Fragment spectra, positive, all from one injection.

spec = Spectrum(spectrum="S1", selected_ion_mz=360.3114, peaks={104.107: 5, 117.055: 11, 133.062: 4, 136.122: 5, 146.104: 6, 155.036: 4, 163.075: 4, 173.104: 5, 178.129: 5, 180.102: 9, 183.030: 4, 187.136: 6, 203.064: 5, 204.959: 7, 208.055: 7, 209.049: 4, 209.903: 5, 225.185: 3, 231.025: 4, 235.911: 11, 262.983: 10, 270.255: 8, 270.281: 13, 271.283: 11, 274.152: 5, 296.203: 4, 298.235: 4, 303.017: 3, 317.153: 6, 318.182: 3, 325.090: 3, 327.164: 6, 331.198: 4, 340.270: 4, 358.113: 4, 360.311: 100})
Small ions: 117.055 C5H9O3+, 104.107 C5H14NO+. tR 406 s.

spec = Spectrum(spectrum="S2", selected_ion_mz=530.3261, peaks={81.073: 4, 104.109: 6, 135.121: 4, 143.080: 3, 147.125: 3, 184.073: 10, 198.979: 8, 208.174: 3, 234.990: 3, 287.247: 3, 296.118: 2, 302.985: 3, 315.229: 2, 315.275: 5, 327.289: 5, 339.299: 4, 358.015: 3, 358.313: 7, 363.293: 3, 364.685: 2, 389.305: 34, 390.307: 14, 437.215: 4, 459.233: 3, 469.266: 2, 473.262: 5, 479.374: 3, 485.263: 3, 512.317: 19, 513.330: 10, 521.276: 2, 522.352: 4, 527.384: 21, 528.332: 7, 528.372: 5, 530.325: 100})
Tentative composition C27H49NO7P+. Confidence 0.80. tR 511 s.
Peak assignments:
104.109 C5H14NO+
184.073 C9H12O4+•
358.313 C24H40NO+
363.293 C23H39O3+
389.305 C25H41O3+
512.317 C27H47NO6P+ (H2O lost)
530.325 C27H49NO7P+ (precursor)

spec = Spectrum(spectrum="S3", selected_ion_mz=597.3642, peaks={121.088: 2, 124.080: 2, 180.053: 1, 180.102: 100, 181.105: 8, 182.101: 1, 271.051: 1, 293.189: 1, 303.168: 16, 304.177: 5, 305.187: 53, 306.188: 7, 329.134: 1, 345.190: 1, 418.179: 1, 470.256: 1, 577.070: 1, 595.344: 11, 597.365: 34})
[M+H]+ of C33H48N4O6; a weak lead is Stercobilinogen, CCC1C(=O)NC(Cc2[nH]c(Cc3[nH]c(CC4NC(=O)C(C)C4CC)c(C)c3CCC(=O)O)c(CCC(=O)O)c2C)C1C or something close to it. Likely class: Tetrapyrroles and derivatives. Confidence 0.52. tR 404 s.
Peak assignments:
180.102 C10H14NO2+
303.168 C12H23N4O5+
304.177 C14H26NO6+
305.187 C17H25N2O3+
597.365 C33H49N4O6+ (precursor)
Chance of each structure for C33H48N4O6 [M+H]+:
Stercobilinogen, CCC1C(=O)NC(Cc2[nH]c(Cc3[nH]c(CC4NC(=O)C(C)C4CC)c(C)c3CCC(=O)O)c(CCC(=O)O)c2C)C1C: 33%
other: 67%

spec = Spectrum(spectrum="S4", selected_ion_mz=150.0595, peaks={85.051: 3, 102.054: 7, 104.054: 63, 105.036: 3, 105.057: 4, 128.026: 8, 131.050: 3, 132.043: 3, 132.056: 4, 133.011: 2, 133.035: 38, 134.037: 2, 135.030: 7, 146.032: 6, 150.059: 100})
[M+H]+ of C5H11NO2S; best candidate, uncertain: Methionine, CSCCC(N)C(=O)O. This scan alone may not settle the call. Confidence 0.57. tR 22 s.
Peak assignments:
104.054 C4H10NS+ (CH2O2 lost)
105.036 C4H9OS+ (CH3NO lost)
150.059 C5H12NO2S+ (precursor)
Chance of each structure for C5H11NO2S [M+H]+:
Methionine, CSCCC(N)C(=O)O: 57%
other: 43%

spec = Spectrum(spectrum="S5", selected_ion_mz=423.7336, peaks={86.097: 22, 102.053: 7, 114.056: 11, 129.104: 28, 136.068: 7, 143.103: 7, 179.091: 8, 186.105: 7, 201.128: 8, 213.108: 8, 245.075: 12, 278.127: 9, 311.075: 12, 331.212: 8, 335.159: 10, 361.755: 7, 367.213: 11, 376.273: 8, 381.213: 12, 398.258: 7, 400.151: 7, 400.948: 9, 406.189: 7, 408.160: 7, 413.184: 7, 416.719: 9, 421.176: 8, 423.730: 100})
Small ions: 129.104 C6H13N2O+, 114.056 C5H8NO2+, 86.097 C5H12N+. tR 194 s.

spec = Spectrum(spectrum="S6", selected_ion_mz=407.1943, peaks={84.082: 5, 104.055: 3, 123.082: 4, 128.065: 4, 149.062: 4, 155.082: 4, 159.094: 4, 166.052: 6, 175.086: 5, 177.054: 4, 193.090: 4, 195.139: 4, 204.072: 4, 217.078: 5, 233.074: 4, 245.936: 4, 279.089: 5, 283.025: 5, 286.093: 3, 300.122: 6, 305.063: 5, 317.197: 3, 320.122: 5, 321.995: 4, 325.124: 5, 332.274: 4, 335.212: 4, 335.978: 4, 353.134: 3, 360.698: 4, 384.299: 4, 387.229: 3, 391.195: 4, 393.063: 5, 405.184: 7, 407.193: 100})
Tentative composition C22H28N2NaO4+. This ion alone may not settle the call. tR 274 s.

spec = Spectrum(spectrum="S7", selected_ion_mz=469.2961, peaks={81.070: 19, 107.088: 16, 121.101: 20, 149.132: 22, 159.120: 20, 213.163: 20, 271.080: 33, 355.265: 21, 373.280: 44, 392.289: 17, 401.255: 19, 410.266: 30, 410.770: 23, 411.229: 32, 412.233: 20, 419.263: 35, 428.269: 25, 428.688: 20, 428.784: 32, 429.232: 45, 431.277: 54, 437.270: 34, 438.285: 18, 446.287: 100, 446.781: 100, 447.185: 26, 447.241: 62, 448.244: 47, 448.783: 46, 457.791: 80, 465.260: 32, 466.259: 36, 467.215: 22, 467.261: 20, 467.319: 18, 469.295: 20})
Neutral losses: CH4O to 437.270. Small ions: 81.070 C6H9+. tR 361 s.

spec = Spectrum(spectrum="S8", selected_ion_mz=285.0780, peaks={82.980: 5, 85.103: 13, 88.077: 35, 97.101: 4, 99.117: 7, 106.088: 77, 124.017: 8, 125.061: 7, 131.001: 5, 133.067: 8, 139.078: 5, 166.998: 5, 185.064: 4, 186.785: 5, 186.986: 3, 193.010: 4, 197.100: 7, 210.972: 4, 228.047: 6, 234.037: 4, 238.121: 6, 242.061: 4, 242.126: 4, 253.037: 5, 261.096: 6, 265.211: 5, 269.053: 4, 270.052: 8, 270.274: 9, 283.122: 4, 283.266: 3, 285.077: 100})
Small ions: 106.088 C4H12NO2+, 99.117 C7H15+, 88.077 C4H10NO+. tR 400 s.

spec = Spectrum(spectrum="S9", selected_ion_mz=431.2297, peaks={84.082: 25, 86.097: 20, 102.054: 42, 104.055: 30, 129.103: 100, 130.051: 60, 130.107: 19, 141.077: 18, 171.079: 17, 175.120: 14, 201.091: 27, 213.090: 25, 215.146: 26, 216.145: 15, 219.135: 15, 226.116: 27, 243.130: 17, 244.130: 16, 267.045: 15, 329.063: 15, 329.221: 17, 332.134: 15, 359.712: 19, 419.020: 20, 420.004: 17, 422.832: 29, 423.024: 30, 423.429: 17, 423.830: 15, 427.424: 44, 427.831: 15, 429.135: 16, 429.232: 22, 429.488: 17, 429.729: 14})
Small ions: 130.051 C5H8NO3+, 86.097 C5H12N+, 84.082 C5H10N+. tR 243 s.

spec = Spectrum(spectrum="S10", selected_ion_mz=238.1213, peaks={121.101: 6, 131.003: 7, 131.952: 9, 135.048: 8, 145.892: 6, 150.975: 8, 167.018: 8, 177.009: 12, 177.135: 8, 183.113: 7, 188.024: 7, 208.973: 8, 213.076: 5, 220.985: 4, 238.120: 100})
Tentative composition C14H17NNaO+. This ion alone may not settle the call. tR 402 s.

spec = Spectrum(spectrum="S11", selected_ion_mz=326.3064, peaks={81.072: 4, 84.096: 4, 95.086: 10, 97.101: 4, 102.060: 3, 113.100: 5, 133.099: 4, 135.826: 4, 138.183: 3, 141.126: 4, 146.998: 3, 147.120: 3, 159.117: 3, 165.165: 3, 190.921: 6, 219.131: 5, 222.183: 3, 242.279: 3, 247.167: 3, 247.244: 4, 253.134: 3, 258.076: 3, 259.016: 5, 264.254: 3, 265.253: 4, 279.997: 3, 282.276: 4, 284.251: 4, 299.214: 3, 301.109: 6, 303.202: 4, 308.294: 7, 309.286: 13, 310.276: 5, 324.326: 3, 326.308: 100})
Ion formula C20H40NO2+; adduct and structure open. tR 579 s.

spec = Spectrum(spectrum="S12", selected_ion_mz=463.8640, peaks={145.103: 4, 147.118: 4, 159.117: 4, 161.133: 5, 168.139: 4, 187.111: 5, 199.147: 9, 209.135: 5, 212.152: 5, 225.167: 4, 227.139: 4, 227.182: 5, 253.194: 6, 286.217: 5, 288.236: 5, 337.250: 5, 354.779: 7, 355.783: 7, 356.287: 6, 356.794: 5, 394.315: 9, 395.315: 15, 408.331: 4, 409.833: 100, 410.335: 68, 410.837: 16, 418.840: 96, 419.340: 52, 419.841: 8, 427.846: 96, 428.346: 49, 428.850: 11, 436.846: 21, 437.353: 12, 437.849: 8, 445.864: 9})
Neutral losses: 2 H2O to 427.846, 3 H2O to 409.833. tR 413 s.

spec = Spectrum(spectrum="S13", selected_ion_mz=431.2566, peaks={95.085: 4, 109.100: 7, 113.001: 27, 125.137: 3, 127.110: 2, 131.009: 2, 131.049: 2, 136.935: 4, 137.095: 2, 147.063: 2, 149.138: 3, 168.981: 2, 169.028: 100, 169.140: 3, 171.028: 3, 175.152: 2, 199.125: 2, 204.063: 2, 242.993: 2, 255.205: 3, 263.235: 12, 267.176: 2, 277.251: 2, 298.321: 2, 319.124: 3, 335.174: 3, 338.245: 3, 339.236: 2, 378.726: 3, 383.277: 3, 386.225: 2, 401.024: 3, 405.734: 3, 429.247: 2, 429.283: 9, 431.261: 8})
Tentative composition C22H40O6P+. This ion alone may not settle the call. Confidence 0.66. tR 524 s.
Peak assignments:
113.001 CH6O4P+
169.028 C4H10O5P+
431.261 C22H40O6P+ (precursor)

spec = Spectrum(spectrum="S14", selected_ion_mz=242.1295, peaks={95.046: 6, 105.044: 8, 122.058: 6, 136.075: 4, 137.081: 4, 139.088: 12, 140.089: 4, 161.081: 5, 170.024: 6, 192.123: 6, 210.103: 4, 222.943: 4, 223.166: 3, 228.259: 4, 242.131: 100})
Tentative composition C14H16N3O+. tR 437 s.

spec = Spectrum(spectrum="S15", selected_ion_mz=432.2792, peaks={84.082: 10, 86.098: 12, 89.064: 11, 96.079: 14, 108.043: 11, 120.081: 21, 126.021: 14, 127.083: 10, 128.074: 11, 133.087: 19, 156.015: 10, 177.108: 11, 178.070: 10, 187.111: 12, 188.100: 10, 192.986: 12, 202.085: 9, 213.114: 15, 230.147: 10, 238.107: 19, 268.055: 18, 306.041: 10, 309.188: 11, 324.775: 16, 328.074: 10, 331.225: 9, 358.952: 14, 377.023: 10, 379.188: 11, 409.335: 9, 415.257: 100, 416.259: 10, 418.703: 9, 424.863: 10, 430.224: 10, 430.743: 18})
Small ions: 86.098 C5H12N+, 84.082 C5H10N+. tR 231 s.

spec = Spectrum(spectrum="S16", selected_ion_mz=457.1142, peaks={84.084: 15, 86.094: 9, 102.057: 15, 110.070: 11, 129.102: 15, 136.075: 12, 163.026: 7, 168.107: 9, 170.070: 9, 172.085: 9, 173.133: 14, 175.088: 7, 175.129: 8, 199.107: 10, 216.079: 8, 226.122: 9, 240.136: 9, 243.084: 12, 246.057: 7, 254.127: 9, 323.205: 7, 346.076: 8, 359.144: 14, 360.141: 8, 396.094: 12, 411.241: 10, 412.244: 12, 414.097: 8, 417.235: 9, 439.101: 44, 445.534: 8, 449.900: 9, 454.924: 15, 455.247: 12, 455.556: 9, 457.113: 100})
Tentative composition C17H22N4O9P+. tR 207 s.

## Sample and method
Organism: Mus musculus
Mass spectrometer: maXis
Study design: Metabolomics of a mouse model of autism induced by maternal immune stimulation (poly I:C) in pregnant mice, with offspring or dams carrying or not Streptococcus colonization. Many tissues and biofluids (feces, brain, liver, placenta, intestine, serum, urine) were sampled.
Run details: treatment: saline, Streptococcus; material: colon
Title: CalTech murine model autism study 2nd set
